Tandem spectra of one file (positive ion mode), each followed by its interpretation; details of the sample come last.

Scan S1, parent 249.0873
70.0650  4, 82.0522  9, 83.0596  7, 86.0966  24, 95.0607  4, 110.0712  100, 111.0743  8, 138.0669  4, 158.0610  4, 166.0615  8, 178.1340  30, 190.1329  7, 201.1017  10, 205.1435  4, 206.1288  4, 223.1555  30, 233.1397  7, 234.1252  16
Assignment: [M+Na]+ of C10H14N2O4; a weak lead is Cyclo(Pro-Glu), O=C(O)CCC1NC(=O)C2CCCN2C1=O or something close to it. Likely class: Carboxylic acids and derivatives. This ion alone may not settle the call. Confidence 0.55. tR 9.6 min.
Annotated peaks: 158.0610 = C10H8NO+ (loss of H6NNaO3) | 86.0966 = C5H12N+ (loss of C5H2NNaO4) | 83.0596 = C4H7N2+ (loss of C6H7NaO4) | 70.0650 = C4H8N+ (loss of C6H6NNaO4)

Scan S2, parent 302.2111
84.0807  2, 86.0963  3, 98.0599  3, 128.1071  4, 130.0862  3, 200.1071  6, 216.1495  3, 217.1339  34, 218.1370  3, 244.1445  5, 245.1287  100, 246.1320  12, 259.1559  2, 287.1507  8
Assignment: Best ion formula, uncertain: C14H28N3O4+. Much of the strong signal is not assigned to this ion. tR 9.9 min.

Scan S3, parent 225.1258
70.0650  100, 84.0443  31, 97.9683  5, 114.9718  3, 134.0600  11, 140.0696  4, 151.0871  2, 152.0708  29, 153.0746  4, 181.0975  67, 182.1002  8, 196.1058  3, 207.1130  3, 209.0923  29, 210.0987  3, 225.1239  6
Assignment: C11H17N2O3+; most likely C11H16N2O3 as [M+H]+. No structure assigned. Confidence 0.79. tR 9.6 min.
Annotated peaks: 225.1239 = C11H17N2O3+ precursor | 209.0923 = C10H13N2O3+ (loss of CH4) | 181.0975 = C9H13N2O2+ (loss of C2H4O) | 152.0708 = C8H10NO2+ (loss of C3H7NO) | 134.0600 = C8H8NO+ (loss of C3H9NO2) | 84.0443 = C4H6NO+ (loss of C7H11NO2) | 70.0650 = C4H8N+ (loss of C7H9NO3)

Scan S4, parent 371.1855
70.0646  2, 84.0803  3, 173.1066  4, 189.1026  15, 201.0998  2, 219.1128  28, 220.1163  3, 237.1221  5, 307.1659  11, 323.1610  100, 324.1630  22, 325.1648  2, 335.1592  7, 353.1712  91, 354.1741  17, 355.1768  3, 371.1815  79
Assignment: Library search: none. Formula candidates: C17H27N2O7+, score 0.61. Top candidate: [M+H]+ of C17H26N2O7. If C17H27N2O7+: fragment formulas: 353.1712 C17H25N2O6+, 335.1592 C17H23N2O5+, 323.1610 C16H23N2O5+, 307.1659 C16H23N2O4+, 237.1221 C12H17N2O3+, 219.1128 C12H15N2O2+, 189.1026 C11H13N2O+. Precursor loses H2O to 353.1712, CH2O2 + H2O to 307.1659. tR 9.9 min.

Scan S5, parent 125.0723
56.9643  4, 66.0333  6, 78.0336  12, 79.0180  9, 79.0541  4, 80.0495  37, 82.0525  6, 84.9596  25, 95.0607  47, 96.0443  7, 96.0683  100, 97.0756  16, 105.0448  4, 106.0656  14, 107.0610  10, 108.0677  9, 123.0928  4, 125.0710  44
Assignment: C6H9N2O+; most likely C6H8N2O as [M+H]+. No structure assigned. Confidence 0.84. tR 9.8 min.
Annotated peaks: 125.0710 = C6H9N2O+ precursor | 107.0610 = C6H7N2+ (loss of H2O) | 97.0756 = C5H9N2+ (loss of CO) | 96.0443 = C5H6NO+ (loss of CH3N) | 95.0607 = C5H7N2+ (loss of CH2O) | 80.0495 = C5H6N+ (loss of CH3NO) | 79.0180 = C5H3O+ (loss of CH6N2) | 78.0336 = C5H4N+ (loss of CH5NO) | 66.0333 = C4H4N+ (loss of C2H5NO)

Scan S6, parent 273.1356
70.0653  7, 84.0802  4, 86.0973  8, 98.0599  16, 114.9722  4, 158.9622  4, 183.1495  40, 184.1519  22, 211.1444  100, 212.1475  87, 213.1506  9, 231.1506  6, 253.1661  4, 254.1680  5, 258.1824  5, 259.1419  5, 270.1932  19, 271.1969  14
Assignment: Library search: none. Formula: undetermined. By mass alone: 86.0973 C5H12N+, 70.0653 C4H8N+. tR 9.2 min.

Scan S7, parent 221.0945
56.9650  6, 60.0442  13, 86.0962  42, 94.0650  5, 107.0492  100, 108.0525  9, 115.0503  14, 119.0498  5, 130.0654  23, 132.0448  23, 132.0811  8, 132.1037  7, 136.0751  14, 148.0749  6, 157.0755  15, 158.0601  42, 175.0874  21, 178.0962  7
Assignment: C11H13N2O3+; most likely C11H12N2O3 as [M+H]+. No structure assigned. A better scan would help confirm this. Confidence 0.91. tR 9.5 min.
Annotated peaks: 175.0874 = C10H11N2O+ (loss of CH2O2) | 158.0601 = C10H8NO+ (loss of CH5NO2) | 157.0755 = C10H9N2+ (loss of CH2O2 + H2O) | 148.0749 = C9H10NO+ (loss of C2H3NO2) | 136.0751 = C8H10NO+ (loss of C3H3NO2) | 132.0811 = C9H10N+ (loss of C2H3NO3) | 132.0448 = C8H6NO+ (loss of C3H7NO2) | 130.0654 = C9H8N+ (loss of C2H5NO3) | 119.0498 = C8H7O+ (loss of C3H6N2O2) | 115.0503 = C4H7N2O2+ (loss of C7H6O) | 107.0492 = C7H7O+ (loss of C4H6N2O2) | 94.0650 = C6H8N+ (loss of C5H5NO3) | 60.0442 = C2H6NO+ (loss of C9H7NO2)
Possible structures for C11H12N2O3 [M+H]+ (probability): Oxindolylalanine, NC(CC1C(=O)Nc2ccccc21)C(=O)O 18% | O=C1CNC(=O)C(Cc2ccc(O)cc2)N1 3% | not listed 79%

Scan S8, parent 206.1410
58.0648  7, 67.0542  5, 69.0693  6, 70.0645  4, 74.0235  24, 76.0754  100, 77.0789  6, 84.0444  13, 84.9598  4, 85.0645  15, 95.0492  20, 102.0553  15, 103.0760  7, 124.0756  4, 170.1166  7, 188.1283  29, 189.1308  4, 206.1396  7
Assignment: [M+H]+ of C9H19NO4, probably Dexpanthenol, CC(C)(CO)C(O)C(=O)NCCCO. Confidence 0.80. tR 9.2 min.
Annotated peaks: 206.1396 = C9H20NO4+ precursor | 188.1283 = C9H18NO3+ (loss of H2O) | 170.1166 = C9H16NO2+ (loss of 2 H2O) | 103.0760 = C5H11O2+ (loss of C4H9NO2) | 102.0553 = C4H8NO2+ (loss of C5H12O2) | 95.0492 = C6H7O+ (loss of C3H13NO3) | 85.0645 = C5H9O+ (loss of C4H11NO3) | 84.0444 = C4H6NO+ (loss of C5H14O3) | 76.0754 = C3H10NO+ (loss of C6H10O3) | 74.0235 = C2H4NO2+ (loss of C7H16O2) | 69.0693 = C5H9+ (loss of C4H11NO4) | 67.0542 = C5H7+ (loss of C4H13NO4) | 58.0648 = C3H8N+ (loss of C6H12O4)
Possible structures for C9H19NO4 [M+H]+ (probability): Dexpanthenol, CC(C)(CO)C(O)C(=O)NCCCO 80% | not listed 20%

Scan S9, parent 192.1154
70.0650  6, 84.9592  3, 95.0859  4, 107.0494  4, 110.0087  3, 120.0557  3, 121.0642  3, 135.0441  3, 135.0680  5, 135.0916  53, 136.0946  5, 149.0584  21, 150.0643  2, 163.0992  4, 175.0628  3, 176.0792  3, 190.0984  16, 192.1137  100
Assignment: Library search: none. Formula candidates: C10H14N3O+, score 0.53. Top candidate: [M+H]+ of C10H13N3O. If C10H14N3O+: fragment formulas: 135.0916 C8H11N2+, 121.0642 C8H9O+, 120.0557 C6H6N3+, 107.0494 C7H7O+, 95.0859 C7H11+, 70.0650 C4H8N+. tR 9.3 min.

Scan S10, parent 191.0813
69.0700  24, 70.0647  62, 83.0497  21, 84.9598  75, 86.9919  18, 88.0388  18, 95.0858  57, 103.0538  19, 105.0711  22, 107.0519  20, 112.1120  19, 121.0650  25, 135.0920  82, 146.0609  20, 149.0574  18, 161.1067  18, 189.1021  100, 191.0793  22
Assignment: Ion formula C8H12N2NaO2+; adduct and structure open. This ion alone may not settle the call. Confidence 0.95. tR 9.4 min.
Annotated peaks: 191.0793 = C8H12N2NaO2+ precursor | 149.0574 = C7H10NaO2+ (loss of CH2N2) | 121.0650 = C8H9O+ (loss of H3N2NaO) | 105.0711 = C8H9+ (loss of H3N2NaO2) | 103.0538 = C8H7+ (loss of H5N2NaO2) | 95.0858 = C7H11+ (loss of CHN2NaO2) | 88.0388 = C3H6NO2+ (loss of C5H6NNa) | 83.0497 = C5H7O+ (loss of C3H5N2NaO) | 70.0647 = C4H8N+ (loss of C4H4NNaO2) | 69.0700 = C5H9+ (loss of C3H3N2NaO2)

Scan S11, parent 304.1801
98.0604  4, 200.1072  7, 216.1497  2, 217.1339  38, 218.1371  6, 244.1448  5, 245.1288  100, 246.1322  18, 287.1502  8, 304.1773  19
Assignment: [M+H]+ of C15H21N5O2; a weak lead is N=C(N)NCCCC1NC(=O)C(Cc2ccccc2)NC1=O or something close to it. Confidence 0.52. tR 9.7 min.
Annotated peaks: 304.1773 = C15H22N5O2+ precursor | 287.1502 = C15H19N4O2+ (loss of NH3) | 245.1288 = C14H17N2O2+ (loss of CH5N3) | 244.1448 = C14H18N3O+ (loss of CH4N2O) | 217.1339 = C13H17N2O+ (loss of C2H5N3O) | 200.1072 = C13H14NO+ (loss of C2H8N4O)
Possible structures for C15H21N5O2 [M+H]+ (probability): N=C(N)NCCCC1NC(=O)C(Cc2ccccc2)NC1=O 44% | not listed 56%

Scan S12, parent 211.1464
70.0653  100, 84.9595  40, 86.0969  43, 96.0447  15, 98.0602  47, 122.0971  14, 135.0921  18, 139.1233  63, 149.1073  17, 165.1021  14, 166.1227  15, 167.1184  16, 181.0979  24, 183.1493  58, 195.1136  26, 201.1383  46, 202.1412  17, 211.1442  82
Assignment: [M+H]+ of C11H18N2O2; a weak lead is Cyclo(proline-leucine), CC(C)CC1NC(=O)C2CCCN2C1=O or something close to it. Likely class: Carboxylic acids and derivatives. Confidence 0.61. tR 9.7 min.
Annotated peaks: 211.1442 = C11H19N2O2+ precursor | 195.1136 = C10H15N2O2+ (loss of CH4) | 183.1493 = C10H19N2O+ (loss of CO) | 181.0979 = C9H13N2O2+ (loss of C2H6) | 167.1184 = C9H15N2O+ (loss of C2H4O) | 166.1227 = C10H16NO+ (loss of CH3NO) | 165.1021 = C9H13N2O+ (loss of C2H6O) | 149.1073 = C9H13N2+ (loss of C2H6O2) | 139.1233 = C8H15N2+ (loss of C3H4O2) | 135.0921 = C8H11N2+ (loss of C3H8O2) | 122.0971 = C8H12N+ (loss of C3H7NO2) | 98.0602 = C5H8NO+ (loss of C6H11NO) | 96.0447 = C5H6NO+ (loss of C6H13NO) | 86.0969 = C5H12N+ (loss of C6H7NO2) | 70.0653 = C4H8N+ (loss of C7H11NO2)
Possible structures for C11H18N2O2 [M+H]+ (probability): Cyclo(proline-leucine), CC(C)CC1NC(=O)C2CCCN2C1=O 61% | CC(C)C1CC(=O)N2CCCC2C(=O)N1 4% | not listed 35%

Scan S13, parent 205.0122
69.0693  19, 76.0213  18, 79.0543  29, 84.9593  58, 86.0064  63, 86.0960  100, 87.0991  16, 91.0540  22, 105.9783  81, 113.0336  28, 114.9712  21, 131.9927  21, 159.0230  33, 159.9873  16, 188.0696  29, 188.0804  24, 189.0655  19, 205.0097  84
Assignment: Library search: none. Formula: undetermined. By mass alone: 113.0336 C4H5N2O2+. tR 9.8 min.

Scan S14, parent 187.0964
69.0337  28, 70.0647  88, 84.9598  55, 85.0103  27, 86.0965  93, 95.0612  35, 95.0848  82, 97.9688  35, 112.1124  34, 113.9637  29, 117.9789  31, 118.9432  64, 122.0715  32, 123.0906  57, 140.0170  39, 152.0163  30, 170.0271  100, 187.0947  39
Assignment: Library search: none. Formula: undetermined. By mass alone: 95.0612 C5H7N2+, 70.0647 C4H8N+. Often a marker: 70.0647 (proline immonium); isomers are possible. tR 9.3 min.

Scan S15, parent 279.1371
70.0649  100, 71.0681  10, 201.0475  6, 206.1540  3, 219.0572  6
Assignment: Likely prolyltyrosine, O=C(O)C(Cc1ccc(O)cc1)NC(=O)C1CCCN1 or a close isomer (C14H18N2O4, [M+H]+). Confidence 0.78. tR 9.7 min.
Annotated peaks: 70.0649 = C4H8N+
Possible structures for C14H18N2O4 [M+H]+ (probability): prolyltyrosine, O=C(O)C(Cc1ccc(O)cc1)NC(=O)C1CCCN1 78% | not listed 22%

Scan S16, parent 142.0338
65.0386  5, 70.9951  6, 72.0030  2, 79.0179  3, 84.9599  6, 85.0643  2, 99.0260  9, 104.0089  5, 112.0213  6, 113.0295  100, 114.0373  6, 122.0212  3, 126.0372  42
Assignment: C6H8NOS+; most likely C6H7NOS as [M+H]+. No structure assigned. Confidence 0.87. tR 9.6 min.
Annotated peaks: 114.0373 = C5H8NS+ (loss of CO) | 112.0213 = C5H6NS+ (loss of CH2O) | 99.0260 = C5H7S+ (loss of HNCO) | 70.9951 = C3H3S+ (loss of C3H5NO) | 65.0386 = C5H5+ (loss of CH3NOS)

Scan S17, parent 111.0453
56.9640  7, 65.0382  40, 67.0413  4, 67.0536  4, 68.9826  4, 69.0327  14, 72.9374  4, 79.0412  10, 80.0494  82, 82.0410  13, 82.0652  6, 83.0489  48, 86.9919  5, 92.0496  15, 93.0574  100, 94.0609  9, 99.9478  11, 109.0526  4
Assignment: C6H7O2+; most likely C6H6O2 as [M+H]+. No structure assigned. tR 9.4 min.

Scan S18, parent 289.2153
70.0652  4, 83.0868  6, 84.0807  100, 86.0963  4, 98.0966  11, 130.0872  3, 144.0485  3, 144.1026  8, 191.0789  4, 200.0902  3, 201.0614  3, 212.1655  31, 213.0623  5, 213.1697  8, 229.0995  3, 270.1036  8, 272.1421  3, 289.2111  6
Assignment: C14H29N2O4+; most likely C14H28N2O4 as [M+H]+. No structure assigned. Likely class: Carboxylic acids and derivatives. Confidence 0.71. tR 9.3 min.
Annotated peaks: 289.2111 = C14H29N2O4+ precursor | 212.1655 = C12H22NO2+ (loss of C2H7NO2) | 144.1026 = C7H14NO2+ (loss of C7H15NO2) | 98.0966 = C6H12N+ (loss of C8H17NO4) | 86.0963 = C5H12N+ | 84.0807 = C5H10N+ | 70.0652 = C4H8N+

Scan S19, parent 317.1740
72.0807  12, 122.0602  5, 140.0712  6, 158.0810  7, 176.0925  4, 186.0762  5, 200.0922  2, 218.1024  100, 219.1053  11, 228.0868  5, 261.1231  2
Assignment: Best ion formula, uncertain: C14H25N2O6+. Confidence 0.51. tR 9.1 min.
Annotated peaks: 228.0868 = C10H14NO5+ (loss of C4H11NO) | 218.1024 = C9H16NO5+ (loss of C5H9NO) | 186.0762 = C8H12NO4+ (loss of C6H13NO2) | 176.0925 = C7H14NO4+ (loss of C7H11NO2) | 158.0810 = C7H12NO3+ (loss of C7H13NO3) | 140.0712 = C7H10NO2+ (loss of C7H15NO4) | 122.0602 = C7H8NO+ (loss of C7H17NO5) | 72.0807 = C4H10N+

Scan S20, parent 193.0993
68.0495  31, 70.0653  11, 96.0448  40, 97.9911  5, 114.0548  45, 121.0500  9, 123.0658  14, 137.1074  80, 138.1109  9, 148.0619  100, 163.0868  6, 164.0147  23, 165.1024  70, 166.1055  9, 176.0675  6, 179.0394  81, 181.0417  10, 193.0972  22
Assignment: C10H13N2O2+; most likely C10H12N2O2 as [M+H]+. No structure assigned. Confidence 0.83. tR 10.0 min.
Annotated peaks: 165.1024 = C9H13N2O+ (loss of CO) | 163.0868 = C9H11N2O+ (loss of CH2O) | 137.1074 = C8H13N2+ (loss of C2O2) | 114.0548 = C5H8NO2+ (loss of C5H5N) | 96.0448 = C5H6NO+ (loss of C5H7NO) | 70.0653 = C4H8N+ (loss of C6H5NO2) | 68.0495 = C4H6N+ (loss of C6H7NO2)

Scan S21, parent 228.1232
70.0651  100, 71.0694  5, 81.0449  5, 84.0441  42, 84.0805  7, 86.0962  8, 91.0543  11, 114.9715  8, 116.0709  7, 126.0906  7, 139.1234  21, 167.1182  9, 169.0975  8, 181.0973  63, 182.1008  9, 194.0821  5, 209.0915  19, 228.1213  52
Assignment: [M+Na]+ of C9H19NO4, probably Dexpanthenol, CC(C)(CO)C(O)C(=O)NCCCO. This ion alone may not settle the call. Confidence 0.79. tR 9.2 min.
Annotated peaks: 228.1213 = C9H19NNaO4+ precursor | 126.0906 = C7H12NO+ (loss of C2H7NaO3) | 116.0709 = C5H10NO2+ (loss of C4H9NaO2) | 91.0543 = C7H7+ (loss of C2H12NNaO4) | 86.0962 = C5H12N+ (loss of C4H7NaO4) | 84.0805 = C5H10N+ (loss of C4H9NaO4) | 84.0441 = C4H6NO+ (loss of C5H13NaO3) | 70.0651 = C4H8N+ (loss of C5H11NaO4)

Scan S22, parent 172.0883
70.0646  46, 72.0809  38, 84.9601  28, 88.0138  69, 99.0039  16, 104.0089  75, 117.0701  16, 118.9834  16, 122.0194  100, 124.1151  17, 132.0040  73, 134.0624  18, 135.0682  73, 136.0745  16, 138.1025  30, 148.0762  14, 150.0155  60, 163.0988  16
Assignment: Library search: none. Formula: undetermined. By mass alone: 117.0701 C9H9+, 72.0809 C4H10N+, 70.0646 C4H8N+. Often a marker: 70.0646 (proline immonium); isomers are possible. tR 9.8 min.

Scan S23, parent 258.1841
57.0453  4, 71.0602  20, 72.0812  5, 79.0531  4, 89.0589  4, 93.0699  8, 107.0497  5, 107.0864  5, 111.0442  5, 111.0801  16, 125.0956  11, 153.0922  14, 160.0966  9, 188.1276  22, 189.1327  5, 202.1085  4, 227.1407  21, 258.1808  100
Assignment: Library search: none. Formula candidates: C12H24N3O3+, score 0.36. Precursor loses CH5N to 227.1407. By mass alone: 153.0922 C9H13O2+, 107.0864 C8H11+, 107.0497 C7H7O+, 93.0699 C7H9+, 72.0812 C4H10N+, 57.0453 C2H5N2+. tR 9.7 min.

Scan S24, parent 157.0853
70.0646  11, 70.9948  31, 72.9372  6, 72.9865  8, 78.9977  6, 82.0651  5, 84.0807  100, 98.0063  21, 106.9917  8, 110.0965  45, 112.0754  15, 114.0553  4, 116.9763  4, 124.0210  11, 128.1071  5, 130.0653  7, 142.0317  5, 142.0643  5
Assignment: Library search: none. Formula: undetermined. By mass alone: 84.0807 C5H10N+. Often a marker: 84.0807 (lysine or pipecolate immonium); isomers are possible. tR 9.6 min.

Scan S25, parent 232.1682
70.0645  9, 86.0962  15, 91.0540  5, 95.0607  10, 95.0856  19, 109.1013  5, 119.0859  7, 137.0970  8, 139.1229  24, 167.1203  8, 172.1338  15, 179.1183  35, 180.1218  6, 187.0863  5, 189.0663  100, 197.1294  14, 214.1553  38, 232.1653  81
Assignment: C10H22N3O3+; most likely C10H21N3O3 as [M+H]+. No structure assigned. Confidence 0.84. tR 9.1 min.
Annotated peaks: 232.1653 = C10H22N3O3+ precursor | 214.1553 = C10H20N3O2+ (loss of H2O) | 197.1294 = C10H17N2O2+ (loss of H2O + NH3) | 179.1183 = C10H15N2O+ (loss of 2 H2O + NH3) | 172.1338 = C9H18NO2+ (loss of CH4N2O) | 139.1229 = C8H15N2+ (loss of C2H7NO3) | 137.0970 = C9H13O+ (loss of CH9N3O2) | 119.0859 = C9H11+ (loss of CH11N3O3) | 109.1013 = C8H13+ (loss of C2H9N3O3) | 95.0856 = C7H11+ (loss of C3H11N3O3) | 95.0607 = C5H7N2+ (loss of C5H15NO3) | 91.0540 = C7H7+ (loss of C3H15N3O3) | 86.0962 = C5H12N+ (loss of C5H10N2O3) | 70.0645 = C4H8N+ (loss of C6H14N2O3)

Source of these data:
Organism or sample type: Nocardia
Mass spectrometer: maXis
Preparation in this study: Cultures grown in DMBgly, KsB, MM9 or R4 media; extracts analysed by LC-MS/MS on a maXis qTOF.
Sample metadata: medium: MM9; strain: IFM0406
Study: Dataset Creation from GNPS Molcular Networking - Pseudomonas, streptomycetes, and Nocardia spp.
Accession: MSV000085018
